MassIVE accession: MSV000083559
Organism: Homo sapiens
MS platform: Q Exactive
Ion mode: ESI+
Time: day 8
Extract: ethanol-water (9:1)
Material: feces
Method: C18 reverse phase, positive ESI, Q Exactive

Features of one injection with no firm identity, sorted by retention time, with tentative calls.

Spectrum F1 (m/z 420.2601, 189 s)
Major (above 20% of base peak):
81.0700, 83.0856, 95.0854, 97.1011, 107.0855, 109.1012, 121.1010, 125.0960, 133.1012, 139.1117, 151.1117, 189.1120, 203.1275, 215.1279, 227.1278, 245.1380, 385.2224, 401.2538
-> Neutral losses: H2O + NH3 to 385.2224. Tentative composition C20H38NO8+. This scan alone may not settle the call.

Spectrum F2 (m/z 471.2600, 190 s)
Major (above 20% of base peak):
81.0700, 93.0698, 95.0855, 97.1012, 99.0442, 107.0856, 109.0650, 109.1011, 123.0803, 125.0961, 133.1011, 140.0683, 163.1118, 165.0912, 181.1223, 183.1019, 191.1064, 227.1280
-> Fragments: 227.1280 C12H19O4+, 125.0961 C8H13O+. Tentative composition C24H39O9+.

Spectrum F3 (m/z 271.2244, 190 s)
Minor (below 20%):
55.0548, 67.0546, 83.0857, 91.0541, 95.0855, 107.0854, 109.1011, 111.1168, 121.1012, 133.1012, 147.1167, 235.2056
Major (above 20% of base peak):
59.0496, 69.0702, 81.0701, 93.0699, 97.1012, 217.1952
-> Ion C16H31O3+, likely [M+H]+ of C16H30O3; structure open.

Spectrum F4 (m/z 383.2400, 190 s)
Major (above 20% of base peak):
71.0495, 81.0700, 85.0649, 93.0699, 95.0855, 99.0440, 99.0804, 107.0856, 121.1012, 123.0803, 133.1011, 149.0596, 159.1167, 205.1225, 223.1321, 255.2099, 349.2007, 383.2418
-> Tentative composition C21H35O6+. This scan alone may not settle the call.

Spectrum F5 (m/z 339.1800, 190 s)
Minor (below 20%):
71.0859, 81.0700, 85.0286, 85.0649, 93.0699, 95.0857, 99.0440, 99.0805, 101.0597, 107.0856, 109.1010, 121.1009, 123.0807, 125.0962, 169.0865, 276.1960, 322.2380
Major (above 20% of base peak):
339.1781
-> Tentative composition C16H28NaO6+. Another ion of the same compound would help confirm this.

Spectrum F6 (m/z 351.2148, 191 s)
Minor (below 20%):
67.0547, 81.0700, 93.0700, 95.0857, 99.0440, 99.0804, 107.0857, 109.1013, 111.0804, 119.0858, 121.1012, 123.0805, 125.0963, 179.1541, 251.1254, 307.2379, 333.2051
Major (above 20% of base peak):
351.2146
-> Neutral losses: H2O to 333.2051. Ion C18H32NaO5+, likely [M+Na]+ of C18H32O5; structure open. Another ion of the same compound would help confirm this.

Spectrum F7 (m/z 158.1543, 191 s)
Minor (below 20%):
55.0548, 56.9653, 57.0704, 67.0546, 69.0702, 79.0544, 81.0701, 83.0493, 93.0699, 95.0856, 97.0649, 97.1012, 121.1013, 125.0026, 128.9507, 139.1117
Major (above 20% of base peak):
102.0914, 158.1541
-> Neutral losses: C4H8 to 102.0914. Main product ions: 102.0914 C5H12NO+, 69.0702 C5H9+, 57.0704 C4H9+. Ion C9H20NO+, likely [M+H]+ of C9H19NO; structure open.

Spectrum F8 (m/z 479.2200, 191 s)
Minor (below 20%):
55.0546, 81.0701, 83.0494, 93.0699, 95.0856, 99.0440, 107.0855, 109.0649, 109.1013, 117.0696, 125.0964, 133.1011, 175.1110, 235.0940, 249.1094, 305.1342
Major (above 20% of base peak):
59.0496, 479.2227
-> Low-mass fragments fit 133.1011 C10H13+, 117.0696 C9H9+, 109.1013 C8H13+, 107.0855 C8H11+, 95.0856 C7H11+, 93.0699 C7H9+, 81.0701 C6H9+, 59.0496 C3H7O+.

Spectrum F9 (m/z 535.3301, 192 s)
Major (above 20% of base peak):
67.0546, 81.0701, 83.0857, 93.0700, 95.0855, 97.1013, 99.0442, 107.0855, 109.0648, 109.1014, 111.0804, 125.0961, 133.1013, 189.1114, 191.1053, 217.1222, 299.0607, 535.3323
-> Low-mass fragments fit 133.1013 C10H13+, 109.1014 C8H13+, 107.0855 C8H11+, 97.1013 C7H13+, 95.0855 C7H11+, 93.0700 C7H9+, 81.0701 C6H9+, 67.0546 C5H7+.

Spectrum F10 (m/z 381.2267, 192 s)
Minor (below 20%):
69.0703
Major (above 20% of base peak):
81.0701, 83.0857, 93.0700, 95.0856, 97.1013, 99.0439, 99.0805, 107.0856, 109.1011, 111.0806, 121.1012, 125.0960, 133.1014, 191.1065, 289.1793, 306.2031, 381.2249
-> A weak lead: MG 18:5;O2, C21H32O6, [M+H]+. This scan alone may not settle the call.

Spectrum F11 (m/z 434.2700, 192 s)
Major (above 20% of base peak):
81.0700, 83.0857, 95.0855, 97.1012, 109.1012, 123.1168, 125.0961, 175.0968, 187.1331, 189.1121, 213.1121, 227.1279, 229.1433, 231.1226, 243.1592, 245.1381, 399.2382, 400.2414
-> Low-mass fragments fit 123.1168 C9H15+, 109.1012 C8H13+, 97.1012 C7H13+, 95.0855 C7H11+, 83.0857 C6H11+, 81.0700 C6H9+.

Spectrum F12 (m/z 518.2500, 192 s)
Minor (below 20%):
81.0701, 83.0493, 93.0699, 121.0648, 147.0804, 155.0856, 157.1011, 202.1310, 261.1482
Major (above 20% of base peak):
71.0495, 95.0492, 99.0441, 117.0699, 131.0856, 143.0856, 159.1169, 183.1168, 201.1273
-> Low-mass fragments fit 159.1169 C12H15+, 157.1011 C12H13+, 155.0856 C12H11+, 143.0856 C11H11+, 131.0856 C10H11+, 117.0699 C9H9+, 93.0699 C7H9+, 81.0701 C6H9+.

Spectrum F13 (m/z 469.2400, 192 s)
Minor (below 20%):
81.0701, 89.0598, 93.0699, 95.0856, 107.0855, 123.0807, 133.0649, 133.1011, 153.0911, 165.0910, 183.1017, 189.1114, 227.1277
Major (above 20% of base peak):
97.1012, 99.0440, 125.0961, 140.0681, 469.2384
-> Fragment formulas: 133.0649 C9H9O+, 125.0961 C8H13O+, 107.0855 C8H11+, 99.0440 C5H7O2+, 97.1012 C7H13+, 95.0856 C7H11+. Tentative composition C22H38NaO9+.

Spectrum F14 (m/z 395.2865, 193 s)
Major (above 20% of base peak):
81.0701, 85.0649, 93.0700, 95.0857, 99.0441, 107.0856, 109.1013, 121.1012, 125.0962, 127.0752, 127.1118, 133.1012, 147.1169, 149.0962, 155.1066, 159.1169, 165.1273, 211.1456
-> Low-mass fragments fit 147.1169 C11H15+, 133.1012 C10H13+, 121.1012 C9H13+, 109.1013 C8H13+, 107.0856 C8H11+, 95.0857 C7H11+, 93.0700 C7H9+, 81.0701 C6H9+.

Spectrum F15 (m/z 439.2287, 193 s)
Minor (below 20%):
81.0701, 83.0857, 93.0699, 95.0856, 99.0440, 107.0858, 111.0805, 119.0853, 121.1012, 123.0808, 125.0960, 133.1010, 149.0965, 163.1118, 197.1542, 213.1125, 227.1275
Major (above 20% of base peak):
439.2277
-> Ion C21H36NaO8+, likely [M+Na]+ of C21H36O8; structure open. This scan alone may not settle the call.

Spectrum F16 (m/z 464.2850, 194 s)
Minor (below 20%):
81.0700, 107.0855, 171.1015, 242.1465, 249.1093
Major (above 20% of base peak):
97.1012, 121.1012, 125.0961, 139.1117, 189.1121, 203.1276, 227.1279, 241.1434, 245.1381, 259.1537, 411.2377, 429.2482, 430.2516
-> Neutral losses: H2O + NH3 to 429.2482. Assigned ions: 429.2482 C22H37O8+, 241.1434 C13H21O4+, 227.1279 C12H19O4+, 203.1276 C10H19O4+, 139.1117 C9H15O+, 125.0961 C8H13O+. Tentative composition C22H42NO9+.

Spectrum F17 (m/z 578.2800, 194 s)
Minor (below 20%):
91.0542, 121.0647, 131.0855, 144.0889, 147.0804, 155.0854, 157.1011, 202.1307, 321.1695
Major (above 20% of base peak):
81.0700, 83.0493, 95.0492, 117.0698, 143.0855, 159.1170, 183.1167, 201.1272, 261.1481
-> Main product ions: 201.1272 C14H17O+, 143.0855 C11H11+. Ion C26H44NO13+, likely [M+NH4]+ of C26H40O13; structure open.

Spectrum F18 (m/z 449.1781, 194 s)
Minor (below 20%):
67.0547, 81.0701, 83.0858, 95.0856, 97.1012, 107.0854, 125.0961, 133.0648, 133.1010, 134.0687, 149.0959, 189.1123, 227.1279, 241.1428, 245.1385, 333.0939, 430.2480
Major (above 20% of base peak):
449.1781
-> Ion C21H30NaO9+, likely [M+Na]+ of C21H30O9; structure open. Another ion of the same compound would help confirm this.

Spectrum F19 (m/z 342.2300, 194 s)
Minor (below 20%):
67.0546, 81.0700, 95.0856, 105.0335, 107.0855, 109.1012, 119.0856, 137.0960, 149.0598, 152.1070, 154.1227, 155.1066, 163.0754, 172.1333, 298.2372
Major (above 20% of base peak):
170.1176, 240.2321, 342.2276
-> Assigned ions: 240.2321 C15H30NO+, 170.1176 C9H16NO2+. Tentative composition C18H32NO5+.

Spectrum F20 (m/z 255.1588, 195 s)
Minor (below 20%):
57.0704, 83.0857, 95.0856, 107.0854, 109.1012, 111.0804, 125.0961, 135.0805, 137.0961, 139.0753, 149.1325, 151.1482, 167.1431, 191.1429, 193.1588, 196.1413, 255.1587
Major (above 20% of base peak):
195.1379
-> Neutral losses: C2H4O2 to 195.1379, C6H10O4 to 109.1012. Main product ions: 195.1379 C12H19O2+, 109.1012 C8H13+. Ion C14H23O4+, likely [M+H]+ of C14H22O4; structure open.

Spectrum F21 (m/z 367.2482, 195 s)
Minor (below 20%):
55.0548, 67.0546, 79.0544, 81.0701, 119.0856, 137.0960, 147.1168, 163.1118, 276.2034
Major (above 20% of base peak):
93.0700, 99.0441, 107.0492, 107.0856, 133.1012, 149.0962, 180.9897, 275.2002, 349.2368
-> Neutral losses: H2O to 349.2368. Main product ions: 275.2002 C18H27O2+, 99.0441 C5H7O2+. A weak lead: MG 18:4;O, C21H34O5, [M+H]+.

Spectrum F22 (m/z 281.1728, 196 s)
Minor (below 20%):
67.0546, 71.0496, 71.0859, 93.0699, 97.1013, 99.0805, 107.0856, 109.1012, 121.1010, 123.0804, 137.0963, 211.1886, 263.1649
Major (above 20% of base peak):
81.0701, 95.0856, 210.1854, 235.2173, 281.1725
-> Low-mass fragments fit 109.1012 C8H13+, 107.0856 C8H11+, 95.0856 C7H11+, 93.0699 C7H9+, 81.0701 C6H9+, 71.0859 C5H11+, 71.0496 C4H7O+, 67.0546 C5H7+.

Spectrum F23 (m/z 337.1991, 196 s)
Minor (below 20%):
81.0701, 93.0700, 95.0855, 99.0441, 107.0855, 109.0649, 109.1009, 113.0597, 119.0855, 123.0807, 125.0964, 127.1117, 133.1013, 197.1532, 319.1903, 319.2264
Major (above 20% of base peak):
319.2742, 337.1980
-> Neutral losses: H2O to 319.1903. Low-mass fragments fit 133.1013 C10H13+, 119.0855 C9H11+, 109.1009 C8H13+, 107.0855 C8H11+, 95.0855 C7H11+, 93.0700 C7H9+, 81.0701 C6H9+.

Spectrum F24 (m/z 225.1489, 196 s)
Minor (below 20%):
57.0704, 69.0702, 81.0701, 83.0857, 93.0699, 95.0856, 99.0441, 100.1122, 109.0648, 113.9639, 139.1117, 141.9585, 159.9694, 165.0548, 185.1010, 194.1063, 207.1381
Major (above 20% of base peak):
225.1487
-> Neutral losses: H2O to 207.1381. Peaks explained: 139.1117 C9H15O+, 109.0648 C7H9O+, 99.0441 C5H7O2+, 95.0856 C7H11+, 93.0699 C7H9+, 57.0704 C4H9+. Ion C13H21O3+, likely [M+H]+ of C13H20O3; structure open.

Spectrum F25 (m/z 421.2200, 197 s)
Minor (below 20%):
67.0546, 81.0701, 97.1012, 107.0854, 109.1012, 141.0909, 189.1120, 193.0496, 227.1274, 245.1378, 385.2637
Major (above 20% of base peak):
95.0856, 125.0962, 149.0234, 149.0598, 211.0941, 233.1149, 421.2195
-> Low-mass fragments fit 109.1012 C8H13+, 107.0854 C8H11+, 97.1012 C7H13+, 95.0856 C7H11+, 81.0701 C6H9+, 67.0546 C5H7+. Formula candidates: C21H34NaO7+ 0.14.
